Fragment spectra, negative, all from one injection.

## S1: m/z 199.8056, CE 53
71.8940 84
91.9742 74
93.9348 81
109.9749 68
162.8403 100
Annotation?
Likely inorganic or metal-containing ion. Estimated probability 0.65. Elutes at 1803 s.

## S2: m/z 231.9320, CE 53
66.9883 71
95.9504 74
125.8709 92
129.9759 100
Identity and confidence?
Likely inorganic or metal-containing ion. Estimated probability 0.65. Elutes at 1804 s.

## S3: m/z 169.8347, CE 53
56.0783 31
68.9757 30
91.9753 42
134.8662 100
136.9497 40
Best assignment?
Likely inorganic or metal-containing ion. Estimated probability 0.65. Elutes at 1807 s.

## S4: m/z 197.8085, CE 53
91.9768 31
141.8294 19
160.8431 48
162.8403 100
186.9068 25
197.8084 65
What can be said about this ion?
Likely inorganic or metal-containing ion. Estimated probability 0.65. Elutes at 1810 s.

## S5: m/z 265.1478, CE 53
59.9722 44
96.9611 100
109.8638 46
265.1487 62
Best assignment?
Best ion formula, uncertain: C12H25O4S-. Estimated probability 0.52. Elutes at 1811 s.
Peak formulas, by exact mass: 265.1487 precursor | 96.9611 HO4S-
Candidates for C12H26O4S [M-H]-, with the chance of each: Dodecyl sulfate, CCCCCCCCCCCCOS(=O)(=O)O: 34% | other: 66%

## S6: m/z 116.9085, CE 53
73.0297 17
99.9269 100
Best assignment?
Likely inorganic or metal-containing ion. This scan alone may not settle the call. Estimated probability 0.78. The spectrum may be mixed. Elutes at 1817 s.

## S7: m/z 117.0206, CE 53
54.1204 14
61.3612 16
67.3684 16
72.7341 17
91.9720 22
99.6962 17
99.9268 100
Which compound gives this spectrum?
Likely inorganic or metal-containing ion. This scan alone may not settle the call. Estimated probability 0.78. The spectrum may be mixed. Elutes at 1825 s.

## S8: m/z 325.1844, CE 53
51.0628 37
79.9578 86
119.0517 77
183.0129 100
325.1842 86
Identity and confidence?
Likely formula C18H30O3S ([M-H]-, ion C18H29O3S-). This scan alone may not settle the call. Estimated probability 0.72. Elutes at 1825 s.
Peak formulas, by exact mass: 325.1842 precursor | 183.0129 C8H7O3S-
Candidates for C18H30O3S [M-H]-, with the chance of each: 4-dodecan-3-ylbenzenesulfonic acid, CCCCCCCCCC(CC)c1ccc(S(=O)(=O)O)cc1: 6% | 4-dodecan-5-ylbenzenesulfonic acid, CCCCCCCC(CCCC)c1ccc(S(=O)(=O)O)cc1: 3% | 4-dodecan-2-ylbenzenesulfonic acid, CCCCCCCCCCC(C)c1ccc(S(=O)(=O)O)cc1: 3% | 4-dodecan-4-ylbenzenesulfonic acid, CCCCCCCCC(CCC)c1ccc(S(=O)(=O)O)cc1: 3% | 4-dodecan-6-ylbenzenesulfonic acid, CCCCCCC(CCCCC)c1ccc(S(=O)(=O)O)cc1: 3% | other: 82%

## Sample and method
Organism or sample type: Rattus norvegicus
MS platform: Thermo Q Exactive Orbitrap
Preparation in this study: Serum (100 µL) extracted with cold methanol/acetone/acetonitrile (1:1:1), dried, reconstituted in methanol/acetonitrile; ZIC-HILIC LC-HRMS on Q Exactive Orbitrap, data-dependent MS2, Compound Discoverer.
Time: 3 weeks treatment
Material: serum
Dose: 15 mg/kg/day
Health: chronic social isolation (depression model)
Treatment: fluoxetine
Project: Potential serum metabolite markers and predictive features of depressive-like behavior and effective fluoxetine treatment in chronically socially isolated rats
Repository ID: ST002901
